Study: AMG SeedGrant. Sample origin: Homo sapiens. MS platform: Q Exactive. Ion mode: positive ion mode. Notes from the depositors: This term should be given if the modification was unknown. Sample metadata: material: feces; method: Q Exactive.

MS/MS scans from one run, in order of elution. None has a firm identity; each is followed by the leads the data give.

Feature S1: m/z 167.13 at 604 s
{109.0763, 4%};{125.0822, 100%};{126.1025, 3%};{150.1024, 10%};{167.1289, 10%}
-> Low-mass fragments fit 150.1024 C8H12N3+, 125.0822 C5H9N4+. Formula: undetermined. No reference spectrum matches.

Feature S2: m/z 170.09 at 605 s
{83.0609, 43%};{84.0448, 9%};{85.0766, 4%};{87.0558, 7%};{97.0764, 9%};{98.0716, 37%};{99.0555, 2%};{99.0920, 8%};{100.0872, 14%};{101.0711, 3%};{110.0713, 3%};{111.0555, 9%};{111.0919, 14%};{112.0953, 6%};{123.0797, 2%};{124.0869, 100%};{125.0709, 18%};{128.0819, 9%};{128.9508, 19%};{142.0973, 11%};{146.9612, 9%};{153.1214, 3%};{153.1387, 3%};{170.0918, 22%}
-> Low-mass fragments fit 128.0819 C5H10N3O+, 100.0872 C4H10N3+, 99.0920 C5H11N2+, 98.0716 C4H8N3+, 87.0558 C3H7N2O+. Formula: undetermined. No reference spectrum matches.

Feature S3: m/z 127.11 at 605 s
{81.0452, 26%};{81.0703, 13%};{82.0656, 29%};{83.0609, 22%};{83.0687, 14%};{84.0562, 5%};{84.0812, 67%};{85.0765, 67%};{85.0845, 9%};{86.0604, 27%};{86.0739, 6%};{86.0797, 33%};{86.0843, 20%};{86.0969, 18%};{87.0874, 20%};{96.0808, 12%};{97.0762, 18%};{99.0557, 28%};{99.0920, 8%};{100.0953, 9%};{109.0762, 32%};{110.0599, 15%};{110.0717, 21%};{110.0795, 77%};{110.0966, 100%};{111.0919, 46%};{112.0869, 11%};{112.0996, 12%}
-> Low-mass fragments fit 112.0869 C5H10N3+, 111.0919 C6H11N2+, 99.0920 C5H11N2+, 97.0762 C5H9N2+, 96.0808 C6H10N+, 86.0969 C5H12N+, 85.0765 C4H9N2+, 84.0812 C5H10N+, 83.0609 C4H7N2+, 82.0656 C5H8N+, 81.0703 C6H9+. Commonly read as 86.0969 (leucine or isoleucine immonium), 84.0812 (lysine or pipecolate immonium), though other structures fit. Formula: undetermined. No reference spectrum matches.

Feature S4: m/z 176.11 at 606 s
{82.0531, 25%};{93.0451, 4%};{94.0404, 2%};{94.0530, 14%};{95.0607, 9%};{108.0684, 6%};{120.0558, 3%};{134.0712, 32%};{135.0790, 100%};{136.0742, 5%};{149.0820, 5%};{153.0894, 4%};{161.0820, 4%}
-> Formula: undetermined. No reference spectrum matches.

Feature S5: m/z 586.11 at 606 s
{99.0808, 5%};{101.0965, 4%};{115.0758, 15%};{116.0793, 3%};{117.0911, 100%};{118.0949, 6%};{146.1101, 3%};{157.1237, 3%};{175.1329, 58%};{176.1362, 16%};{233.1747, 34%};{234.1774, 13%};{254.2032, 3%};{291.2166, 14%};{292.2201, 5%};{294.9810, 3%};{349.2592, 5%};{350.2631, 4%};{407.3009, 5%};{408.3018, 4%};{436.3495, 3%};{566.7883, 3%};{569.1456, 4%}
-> Low-mass fragments fit 117.0911 C6H13O2+, 115.0758 C6H11O2+. Formula: undetermined. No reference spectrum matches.

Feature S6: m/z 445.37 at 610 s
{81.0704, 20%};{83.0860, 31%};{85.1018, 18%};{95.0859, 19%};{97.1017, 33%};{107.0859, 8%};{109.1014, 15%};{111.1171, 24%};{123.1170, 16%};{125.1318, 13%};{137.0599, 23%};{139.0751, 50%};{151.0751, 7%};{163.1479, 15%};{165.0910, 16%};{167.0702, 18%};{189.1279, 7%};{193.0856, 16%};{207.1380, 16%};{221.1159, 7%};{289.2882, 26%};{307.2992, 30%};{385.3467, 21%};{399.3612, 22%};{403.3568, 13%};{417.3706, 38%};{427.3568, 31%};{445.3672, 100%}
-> Low-mass fragments fit 163.1479 C12H19+, 137.0599 C8H9O2+, 123.1170 C9H15+, 111.1171 C8H15+, 109.1014 C8H13+, 107.0859 C8H11+, 97.1017 C7H13+, 95.0859 C7H11+, 85.1018 C6H13+, 83.0860 C6H11+, 81.0704 C6H9+. Formula: undetermined. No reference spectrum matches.

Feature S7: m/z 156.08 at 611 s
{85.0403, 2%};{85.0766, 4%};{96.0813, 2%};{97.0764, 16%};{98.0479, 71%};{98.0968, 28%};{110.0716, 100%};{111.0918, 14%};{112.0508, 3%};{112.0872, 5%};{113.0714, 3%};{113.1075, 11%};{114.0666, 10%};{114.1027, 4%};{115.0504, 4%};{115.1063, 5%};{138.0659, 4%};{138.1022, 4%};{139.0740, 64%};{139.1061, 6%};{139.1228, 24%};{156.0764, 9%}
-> Formula: undetermined. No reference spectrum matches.

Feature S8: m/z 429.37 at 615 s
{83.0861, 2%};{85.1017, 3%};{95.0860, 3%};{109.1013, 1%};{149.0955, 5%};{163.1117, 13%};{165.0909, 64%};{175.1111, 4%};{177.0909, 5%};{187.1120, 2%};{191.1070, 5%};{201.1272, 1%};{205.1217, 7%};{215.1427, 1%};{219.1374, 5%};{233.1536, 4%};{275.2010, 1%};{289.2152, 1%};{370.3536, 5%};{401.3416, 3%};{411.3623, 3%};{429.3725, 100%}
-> Low-mass fragments fit 163.1117 C11H15O+, 95.0860 C7H11+. Formula: undetermined. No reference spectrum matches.

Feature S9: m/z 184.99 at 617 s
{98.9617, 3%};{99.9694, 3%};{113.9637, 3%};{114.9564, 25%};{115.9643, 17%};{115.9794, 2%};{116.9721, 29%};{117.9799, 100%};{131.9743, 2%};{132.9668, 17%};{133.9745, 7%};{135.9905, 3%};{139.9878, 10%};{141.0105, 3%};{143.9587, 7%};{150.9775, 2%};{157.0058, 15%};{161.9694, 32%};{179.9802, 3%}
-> Likely inorganic or metal-containing ion.

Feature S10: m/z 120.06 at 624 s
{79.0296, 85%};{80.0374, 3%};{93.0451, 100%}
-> Formula: undetermined. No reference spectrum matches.

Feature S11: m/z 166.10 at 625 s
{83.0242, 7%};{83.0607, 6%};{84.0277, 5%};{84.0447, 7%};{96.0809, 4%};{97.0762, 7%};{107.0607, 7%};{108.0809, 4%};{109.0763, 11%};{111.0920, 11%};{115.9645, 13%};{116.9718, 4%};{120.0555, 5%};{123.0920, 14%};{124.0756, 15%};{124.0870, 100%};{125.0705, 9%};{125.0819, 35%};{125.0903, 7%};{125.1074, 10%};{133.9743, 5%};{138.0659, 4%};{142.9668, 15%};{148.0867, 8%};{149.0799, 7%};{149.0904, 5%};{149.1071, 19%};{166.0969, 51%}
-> Formula: undetermined. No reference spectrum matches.

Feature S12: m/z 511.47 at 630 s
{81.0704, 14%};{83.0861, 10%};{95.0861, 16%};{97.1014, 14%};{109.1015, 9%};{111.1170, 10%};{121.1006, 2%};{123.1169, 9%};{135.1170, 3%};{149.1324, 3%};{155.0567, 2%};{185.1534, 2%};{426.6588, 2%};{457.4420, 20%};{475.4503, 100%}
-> Low-mass fragments fit 123.1169 C9H15+, 111.1170 C8H15+, 109.1015 C8H13+, 97.1014 C7H13+, 95.0861 C7H11+, 83.0861 C6H11+, 81.0704 C6H9+. Formula: undetermined. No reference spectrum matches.

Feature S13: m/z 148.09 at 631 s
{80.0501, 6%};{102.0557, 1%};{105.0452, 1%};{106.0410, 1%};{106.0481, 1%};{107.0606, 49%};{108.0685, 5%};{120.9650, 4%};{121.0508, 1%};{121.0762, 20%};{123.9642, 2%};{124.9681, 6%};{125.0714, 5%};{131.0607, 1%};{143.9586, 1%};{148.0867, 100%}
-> Formula: undetermined. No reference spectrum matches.

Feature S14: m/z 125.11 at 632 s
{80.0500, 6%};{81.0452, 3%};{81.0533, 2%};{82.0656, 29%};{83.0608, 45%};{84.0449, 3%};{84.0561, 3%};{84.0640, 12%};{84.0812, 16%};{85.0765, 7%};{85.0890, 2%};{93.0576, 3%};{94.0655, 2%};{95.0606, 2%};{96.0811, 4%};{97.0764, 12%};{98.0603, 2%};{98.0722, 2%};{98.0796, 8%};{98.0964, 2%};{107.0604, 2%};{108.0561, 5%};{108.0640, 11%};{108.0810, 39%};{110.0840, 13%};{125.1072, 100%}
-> Formula: undetermined. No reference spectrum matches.

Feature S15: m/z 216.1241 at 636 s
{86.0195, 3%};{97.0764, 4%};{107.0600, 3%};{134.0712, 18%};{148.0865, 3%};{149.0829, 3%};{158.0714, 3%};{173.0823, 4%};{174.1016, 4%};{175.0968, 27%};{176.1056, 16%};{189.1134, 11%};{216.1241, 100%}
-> Low-mass fragments fit 173.0823 C9H9N4+, 158.0714 C9H8N3+, 148.0865 C8H10N3+, 134.0712 C7H8N3+, 107.0600 C6H7N2+, 97.0764 C5H9N2+. Formula: undetermined. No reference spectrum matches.
